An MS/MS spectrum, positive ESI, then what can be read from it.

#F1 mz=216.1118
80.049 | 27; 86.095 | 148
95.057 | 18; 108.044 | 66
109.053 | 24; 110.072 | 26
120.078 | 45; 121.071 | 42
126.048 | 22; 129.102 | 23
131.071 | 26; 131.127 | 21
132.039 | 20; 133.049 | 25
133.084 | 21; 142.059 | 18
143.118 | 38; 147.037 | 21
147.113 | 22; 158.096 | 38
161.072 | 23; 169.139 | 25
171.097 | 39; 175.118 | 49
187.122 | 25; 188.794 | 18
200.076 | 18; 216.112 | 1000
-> Fragments with one fitting formula: 143.118 C7H15N2O+, 108.044 C6H6NO+, 86.095 C5H12N+, 80.049 C5H6N+. Possible markers: 86.095 (leucine or isoleucine immonium). Formula: undetermined. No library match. Eluted at 1.1 min.

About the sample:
Source given for the study: Homo sapiens
Mass spectrometer: maXis
Setting: anaerobic
Extract: SPE, 100% methanol elution
Medium: reinforced clostridial medium
Method: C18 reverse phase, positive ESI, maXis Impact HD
Material: culture supernatant
Dataset: HMP cultures full set
